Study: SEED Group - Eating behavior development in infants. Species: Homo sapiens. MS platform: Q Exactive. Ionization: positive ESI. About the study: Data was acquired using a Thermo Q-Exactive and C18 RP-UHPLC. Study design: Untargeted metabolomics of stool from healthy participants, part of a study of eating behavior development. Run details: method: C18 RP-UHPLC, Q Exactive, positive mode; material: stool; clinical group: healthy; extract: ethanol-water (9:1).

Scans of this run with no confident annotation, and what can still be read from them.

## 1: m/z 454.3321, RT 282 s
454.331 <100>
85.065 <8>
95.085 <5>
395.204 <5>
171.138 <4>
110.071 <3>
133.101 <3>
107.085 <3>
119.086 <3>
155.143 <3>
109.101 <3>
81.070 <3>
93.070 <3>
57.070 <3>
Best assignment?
Best ion formula, uncertain: C29H44NO3+. A better scan would help confirm this.
Peak assignments: 57.070 C4H9+ | 81.070 C6H9+ | 85.065 C5H9O+ | 93.070 C7H9+ | 95.085 C7H11+ | 107.085 C8H11+ | 109.101 C8H13+ | 119.086 C9H11+ | 155.143 C10H19O+ | 171.138 C10H19O2+ | 454.331 C29H44NO3+ (precursor)

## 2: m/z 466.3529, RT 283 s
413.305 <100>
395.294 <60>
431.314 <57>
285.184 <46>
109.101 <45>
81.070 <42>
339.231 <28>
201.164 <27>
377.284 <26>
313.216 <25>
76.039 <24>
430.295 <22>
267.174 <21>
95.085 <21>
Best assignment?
Likely formula C27H47NO5 ([M+H]+, ion C27H48NO5+). Class: Steroids and steroid derivatives.
Ranked candidates: CC(CCC(=O)O)C1CCC2C3C(O)CC4CC(NCCCO)CCC4(C)C3CC(O)C12C as [M+H]+ (14%) | C=CCC1C(O)C2C(CC(O)C3(C)C(C(C)CCC(=O)O)CCC23)C2(C)CCC(O)CC12 as [M+NH4]+ (3%) | none of these (83%)
Peak assignments: 76.039 C2H6NO2+ | 81.070 C6H9+ | 95.085 C7H11+ | 109.101 C8H13+ | 201.164 C15H21+ | 377.284 C27H37O+ | 395.294 C27H39O2+ | 413.305 C27H41O3+ | 431.314 C27H43O4+

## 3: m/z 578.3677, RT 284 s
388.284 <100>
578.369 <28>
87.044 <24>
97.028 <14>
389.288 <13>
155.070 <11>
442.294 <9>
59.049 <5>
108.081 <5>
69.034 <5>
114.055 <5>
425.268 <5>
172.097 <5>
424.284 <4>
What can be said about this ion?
Best ion formula, uncertain: C32H52NO8+.
Peak assignments: 59.049 C3H7O+ | 69.034 C4H5O+ | 87.044 C4H7O2+ | 97.028 C5H5O2+ | 108.081 C7H10N+ | 114.055 C5H8NO2+ | 155.070 C8H11O3+ | 172.097 C8H14NO3+ | 388.284 C24H38NO3+ | 442.294 C27H40NO4+ | 578.369 C32H52NO8+ (precursor)

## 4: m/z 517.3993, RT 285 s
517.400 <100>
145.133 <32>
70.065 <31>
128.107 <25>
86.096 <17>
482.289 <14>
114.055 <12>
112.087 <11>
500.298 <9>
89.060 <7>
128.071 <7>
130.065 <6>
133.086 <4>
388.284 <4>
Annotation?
Likely formula C31H52N2O4 ([M+H]+, ion C31H53N2O4+). Class: Steroids and steroid derivatives.
Ranked candidates for C31H52N2O4 [M+H]+: CC(=O)NCCCCCNC(=O)CCC(C)C1CCC2C3C(=O)CC4CC(O)CCC4(C)C3CCC12C (in silico) (6%) | CC(=O)NCCCCCNC(=O)CCC(C)C1CCC2C3CCC4CC(O)CCC4(C)C3CC(=O)C12C (in silico) (4%) | none of these (90%)
Peak assignments: 70.065 C4H8N+ | 86.096 C5H12N+ | 114.055 C5H8NO2+ | 128.071 C6H10NO2+ | 128.107 C7H14NO+ | 130.065 C9H8N+ | 145.133 C7H17N2O+ | 388.284 C24H38NO3+ | 517.400 C31H53N2O4+ (precursor)

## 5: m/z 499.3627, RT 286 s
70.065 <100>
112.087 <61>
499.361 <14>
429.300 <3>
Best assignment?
Small ions: 112.087 C5H10N3+, 70.065 C4H8N+. Commonly read as 70.065 (proline immonium), though other structures fit. No formula scored well. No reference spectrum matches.

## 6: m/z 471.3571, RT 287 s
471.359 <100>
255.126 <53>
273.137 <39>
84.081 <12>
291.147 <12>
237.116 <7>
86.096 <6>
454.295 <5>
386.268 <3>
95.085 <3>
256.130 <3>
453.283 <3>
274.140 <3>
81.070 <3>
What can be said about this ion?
Best ion formula, uncertain: C29H47N2O3+. A better scan would help confirm this.

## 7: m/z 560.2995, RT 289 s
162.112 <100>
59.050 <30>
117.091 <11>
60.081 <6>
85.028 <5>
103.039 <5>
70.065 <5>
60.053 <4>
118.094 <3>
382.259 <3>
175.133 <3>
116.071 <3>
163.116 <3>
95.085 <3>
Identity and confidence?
Candidate ion formulas, none certain: C34H42NO6+ (83% of fragment height); C26H46N3O8S+ (89% of fragment height). If C34H42NO6+: fragment formulas: 162.112 C7H16NO3+, 117.091 C6H13O2+, 103.039 C4H7O3+, 85.028 C4H5O2+, 70.065 C4H8N+, 60.081 C3H10N+, 59.050 C3H7O+. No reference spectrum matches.

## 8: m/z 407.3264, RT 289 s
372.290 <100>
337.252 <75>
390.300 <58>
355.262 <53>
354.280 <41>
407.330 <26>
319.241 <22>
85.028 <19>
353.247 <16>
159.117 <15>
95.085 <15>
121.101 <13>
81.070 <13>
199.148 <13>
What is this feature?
Likely formula C24H39NO3 ([M+NH4]+, ion C24H43N2O3+). Class: Steroids and steroid derivatives.
Peak assignments: 81.070 C6H9+ | 85.028 C4H5O2+ | 95.085 C7H11+ | 121.101 C9H13+ | 159.117 C12H15+ | 199.148 C15H19+ | 354.280 C24H36NO+ | 372.290 C24H38NO2+ | 390.300 C24H40NO3+ | 407.330 C24H43N2O3+ (precursor)

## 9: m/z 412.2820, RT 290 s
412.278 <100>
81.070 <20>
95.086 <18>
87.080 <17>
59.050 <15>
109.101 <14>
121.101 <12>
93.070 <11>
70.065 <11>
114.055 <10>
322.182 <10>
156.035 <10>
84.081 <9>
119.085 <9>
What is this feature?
Small ions: 121.101 C9H13+, 119.085 C9H11+, 114.055 C5H8NO2+, 109.101 C8H13+, 95.086 C7H11+, 93.070 C7H9+, 87.080 C5H11O+, 84.081 C5H10N+, 81.070 C6H9+, 70.065 C4H8N+, 59.050 C3H7O+. Commonly read as 84.081 (lysine or pipecolate immonium), 70.065 (proline immonium), though other structures fit. Candidate ion formulas, none certain: C19H43NO6P+ (82% of fragment height). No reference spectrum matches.

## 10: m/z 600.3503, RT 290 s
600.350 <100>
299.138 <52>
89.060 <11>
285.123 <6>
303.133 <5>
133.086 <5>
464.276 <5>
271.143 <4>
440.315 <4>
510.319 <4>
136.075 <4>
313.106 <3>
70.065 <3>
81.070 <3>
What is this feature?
Small ions: 89.060 C4H9O2+, 81.070 C6H9+, 70.065 C4H8N+. Commonly read as 89.060 (polyethylene glycol unit), though other structures fit. No formula scored well. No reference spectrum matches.

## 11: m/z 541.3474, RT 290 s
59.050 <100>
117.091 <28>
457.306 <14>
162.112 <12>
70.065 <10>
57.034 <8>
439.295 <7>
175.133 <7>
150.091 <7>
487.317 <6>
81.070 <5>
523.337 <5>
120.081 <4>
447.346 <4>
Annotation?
Best ion formula, uncertain: C28H49N2O8+. This ion alone may not settle the call.
Peak assignments: 57.034 C3H5O+ | 59.050 C3H7O+ | 70.065 C4H8N+ | 81.070 C6H9+ | 117.091 C6H13O2+ | 150.091 C9H12NO+ | 162.112 C7H16NO3+ | 175.133 C9H19O3+ | 439.295 C27H39N2O3+ | 457.306 C27H41N2O4+ | 487.317 C28H43N2O5+ | 523.337 C28H47N2O7+

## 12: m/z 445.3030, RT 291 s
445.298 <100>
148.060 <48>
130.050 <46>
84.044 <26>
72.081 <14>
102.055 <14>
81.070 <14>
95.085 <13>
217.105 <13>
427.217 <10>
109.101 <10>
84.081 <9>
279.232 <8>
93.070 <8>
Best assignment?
Best ion formula, uncertain: C24H42N2NaO4+. A better scan would help confirm this.
Peak assignments: 72.081 C4H10N+ | 81.070 C6H9+ | 84.044 C4H6NO+ | 84.081 C5H10N+ | 93.070 C7H9+ | 95.085 C7H11+ | 102.055 C4H8NO2+ | 109.101 C8H13+ | 130.050 C5H8NO3+ | 148.060 C5H10NO4+ | 279.232 C18H31O2+ | 445.298 C24H42N2NaO4+ (precursor)

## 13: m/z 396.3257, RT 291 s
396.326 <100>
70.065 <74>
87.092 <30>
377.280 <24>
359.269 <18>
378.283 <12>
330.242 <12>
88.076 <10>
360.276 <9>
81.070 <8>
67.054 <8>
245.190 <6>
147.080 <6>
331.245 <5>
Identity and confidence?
Best ion formula, uncertain: C27H42NO+.

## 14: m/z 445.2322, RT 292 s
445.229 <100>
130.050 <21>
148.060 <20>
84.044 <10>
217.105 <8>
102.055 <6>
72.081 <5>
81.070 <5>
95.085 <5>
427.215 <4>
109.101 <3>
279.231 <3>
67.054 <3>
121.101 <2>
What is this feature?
Small ions: 130.050 C5H8NO3+, 121.101 C9H13+, 109.101 C8H13+, 102.055 C4H8NO2+, 95.085 C7H11+, 84.044 C4H6NO+, 81.070 C6H9+, 72.081 C4H10N+, 67.054 C5H7+. Commonly read as 84.044 (glutamate or glutamine fragment), though other structures fit. Candidate ion formulas, none certain: C24H33N2O6+ (82% of fragment height). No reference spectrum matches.

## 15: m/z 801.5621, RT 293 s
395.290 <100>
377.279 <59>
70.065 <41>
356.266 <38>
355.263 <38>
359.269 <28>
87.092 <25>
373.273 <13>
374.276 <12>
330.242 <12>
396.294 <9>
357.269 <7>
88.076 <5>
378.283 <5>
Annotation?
Small ions: 88.076 C4H10NO+, 87.092 C4H11N2+, 70.065 C4H8N+. Commonly read as 70.065 (proline immonium), though other structures fit. No formula scored well. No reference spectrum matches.

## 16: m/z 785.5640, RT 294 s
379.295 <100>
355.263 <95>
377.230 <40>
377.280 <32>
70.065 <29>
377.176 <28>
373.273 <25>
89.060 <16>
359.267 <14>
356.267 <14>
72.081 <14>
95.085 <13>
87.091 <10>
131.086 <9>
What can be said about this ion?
Small ions: 131.086 C10H11+, 95.085 C7H11+, 89.060 C4H9O2+, 87.091 C4H11N2+, 72.081 C4H10N+, 70.065 C4H8N+. Commonly read as 89.060 (polyethylene glycol unit), 70.065 (proline immonium), though other structures fit. No formula scored well. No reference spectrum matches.

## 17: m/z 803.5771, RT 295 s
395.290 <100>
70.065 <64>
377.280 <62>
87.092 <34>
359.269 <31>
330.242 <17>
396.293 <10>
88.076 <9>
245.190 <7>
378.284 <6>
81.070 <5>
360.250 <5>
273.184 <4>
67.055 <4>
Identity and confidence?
Small ions: 88.076 C4H10NO+, 87.092 C4H11N2+, 70.065 C4H8N+. Commonly read as 70.065 (proline immonium), though other structures fit. No formula scored well. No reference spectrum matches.

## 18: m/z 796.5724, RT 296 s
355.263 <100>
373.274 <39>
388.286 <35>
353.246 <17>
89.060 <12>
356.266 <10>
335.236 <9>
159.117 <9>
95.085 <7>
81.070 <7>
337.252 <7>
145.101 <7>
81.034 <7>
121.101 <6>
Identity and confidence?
Small ions: 159.117 C12H15+, 145.101 C11H13+, 121.101 C9H13+, 95.085 C7H11+, 89.060 C4H9O2+, 81.070 C6H9+, 81.034 C5H5O+. No formula scored well. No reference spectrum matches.

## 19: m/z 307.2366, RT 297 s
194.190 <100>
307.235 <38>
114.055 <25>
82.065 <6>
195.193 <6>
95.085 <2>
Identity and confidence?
Candidate ion formulas, none certain: C18H31N2O2+ (90% of fragment height). Top candidate: [M+H]+ of C18H30N2O2. If C18H31N2O2+: main product ions: 194.190 C13H24N+, 114.055 C5H8NO2+, 82.065 C5H8N+. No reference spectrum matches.

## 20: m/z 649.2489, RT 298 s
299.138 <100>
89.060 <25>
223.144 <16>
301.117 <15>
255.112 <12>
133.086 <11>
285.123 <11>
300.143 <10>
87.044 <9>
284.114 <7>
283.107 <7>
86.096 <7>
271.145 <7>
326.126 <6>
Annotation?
Small ions: 89.060 C4H9O2+, 87.044 C4H7O2+, 86.096 C5H12N+. Commonly read as 89.060 (polyethylene glycol unit), though other structures fit. No formula scored well. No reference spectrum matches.

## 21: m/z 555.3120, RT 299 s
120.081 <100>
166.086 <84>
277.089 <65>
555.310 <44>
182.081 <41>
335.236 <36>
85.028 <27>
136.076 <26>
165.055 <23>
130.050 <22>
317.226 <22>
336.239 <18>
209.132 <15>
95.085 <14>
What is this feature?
Small ions: 136.076 C8H10NO+, 130.050 C5H8NO3+, 120.081 C8H10N+, 95.085 C7H11+, 85.028 C4H5O2+. Commonly read as 136.076 (tyrosine immonium), 120.081 (phenylalanine immonium), though other structures fit. No formula scored well. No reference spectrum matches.

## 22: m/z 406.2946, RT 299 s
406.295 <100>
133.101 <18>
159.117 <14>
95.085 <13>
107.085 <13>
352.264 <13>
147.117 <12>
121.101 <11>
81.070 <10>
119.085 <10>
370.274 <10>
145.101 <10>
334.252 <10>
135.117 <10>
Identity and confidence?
[M+H]+ of C24H39NO4; a weak lead is CC(CCC(=O)O)C1CCC2C3C(=NO)CC4CC(O)CCC4(C)C3CCC12C or something close to it. Class: Steroids and steroid derivatives.
Ranked candidates for C24H39NO4 [M+H]+: CC(CCC(=O)O)C1CCC2C3C(=NO)CC4CC(O)CCC4(C)C3CCC12C (28%) | CC(CCC(=O)O)C1CCC2C3C(O)CC4CC(=NO)CCC4(C)C3CCC12C (in silico) (4%) | none of these (68%)
Peak assignments: 81.070 C6H9+ | 95.085 C7H11+ | 107.085 C8H11+ | 119.085 C9H11+ | 121.101 C9H13+ | 135.117 C10H15+ | 145.101 C11H13+ | 147.117 C11H15+ | 159.117 C12H15+ | 334.252 C24H32N+ | 352.264 C24H34NO+ | 370.274 C24H36NO2+ | 406.295 C24H40NO4+ (precursor)

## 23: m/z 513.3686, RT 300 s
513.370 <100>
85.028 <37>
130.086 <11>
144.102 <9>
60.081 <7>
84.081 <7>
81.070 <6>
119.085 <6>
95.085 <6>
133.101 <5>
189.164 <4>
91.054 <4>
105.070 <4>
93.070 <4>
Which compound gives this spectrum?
Best ion formula, uncertain: C31H49N2O4+. This ion alone may not settle the call.
Peak assignments: 60.081 C3H10N+ | 81.070 C6H9+ | 84.081 C5H10N+ | 85.028 C4H5O2+ | 91.054 C7H7+ | 93.070 C7H9+ | 95.085 C7H11+ | 105.070 C8H9+ | 119.085 C9H11+ | 130.086 C6H12NO2+ | 144.102 C7H14NO2+ | 189.164 C14H21+ | 513.370 C31H49N2O4+ (precursor)

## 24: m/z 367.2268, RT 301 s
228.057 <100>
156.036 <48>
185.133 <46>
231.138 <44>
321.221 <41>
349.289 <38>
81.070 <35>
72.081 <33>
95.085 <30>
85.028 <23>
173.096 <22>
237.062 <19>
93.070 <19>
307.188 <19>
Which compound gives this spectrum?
Precursor loses CH2O2 to 321.221. Small ions: 95.085 C7H11+, 93.070 C7H9+, 85.028 C4H5O2+, 81.070 C6H9+, 72.081 C4H10N+. No formula scored well. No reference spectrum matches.

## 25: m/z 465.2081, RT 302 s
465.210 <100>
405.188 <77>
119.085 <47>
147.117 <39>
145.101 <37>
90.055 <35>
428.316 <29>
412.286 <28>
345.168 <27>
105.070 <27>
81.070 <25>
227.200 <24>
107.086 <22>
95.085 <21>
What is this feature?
Precursor loses C2H4O2 to 405.188. Small ions: 147.117 C11H15+, 145.101 C11H13+, 119.085 C9H11+, 107.086 C8H11+, 105.070 C8H9+, 95.085 C7H11+, 90.055 C3H8NO2+, 81.070 C6H9+. Candidate ion formulas, none certain: C19H33N2O11+ (80% of fragment height). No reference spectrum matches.

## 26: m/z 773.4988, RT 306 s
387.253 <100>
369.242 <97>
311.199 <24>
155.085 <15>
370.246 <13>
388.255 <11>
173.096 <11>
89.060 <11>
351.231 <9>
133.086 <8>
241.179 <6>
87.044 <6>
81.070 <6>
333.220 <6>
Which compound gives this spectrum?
Best ion formula, uncertain: C48H69O8+.
Peak assignments: 81.070 C6H9+ | 87.044 C4H7O2+ | 155.085 C12H11+ | 173.096 C12H13O+ | 241.179 C14H25O3+ | 311.199 C21H27O2+ | 333.220 C24H29O+ | 351.231 C24H31O2+ | 369.242 C24H33O3+ | 387.253 C24H35O4+

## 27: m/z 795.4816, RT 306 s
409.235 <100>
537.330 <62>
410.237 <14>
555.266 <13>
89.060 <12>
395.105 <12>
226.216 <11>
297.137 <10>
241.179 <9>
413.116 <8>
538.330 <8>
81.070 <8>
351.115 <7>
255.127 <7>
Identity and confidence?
Best ion formula, uncertain: C48H68NaO8+. This ion alone may not settle the call.
Peak assignments: 81.070 C6H9+ | 241.179 C14H25O3+ | 409.235 C24H34NaO4+

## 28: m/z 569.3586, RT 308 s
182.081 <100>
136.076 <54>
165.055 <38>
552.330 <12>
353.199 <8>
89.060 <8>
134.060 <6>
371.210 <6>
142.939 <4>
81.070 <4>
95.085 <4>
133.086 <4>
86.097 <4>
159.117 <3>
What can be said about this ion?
Candidate ion formulas, none certain: C33H49N2O6+ (90% of fragment height). Top candidate: [M+NH4]+ of C33H45NO6. If C33H49N2O6+: assigned ions: 552.330 C33H46NO6+, 182.081 C9H12NO3+, 165.055 C9H9O3+, 136.076 C8H10NO+, 134.060 C8H8NO+, 81.070 C6H9+. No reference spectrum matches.

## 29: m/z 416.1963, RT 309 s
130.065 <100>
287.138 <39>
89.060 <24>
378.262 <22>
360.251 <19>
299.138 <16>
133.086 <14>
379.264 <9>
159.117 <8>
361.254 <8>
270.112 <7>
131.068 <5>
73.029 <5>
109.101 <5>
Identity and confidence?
Small ions: 159.117 C12H15+, 130.065 C9H8N+, 89.060 C4H9O2+. Commonly read as 130.065 (indole methylene), 89.060 (polyethylene glycol unit), though other structures fit. No formula scored well. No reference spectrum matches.
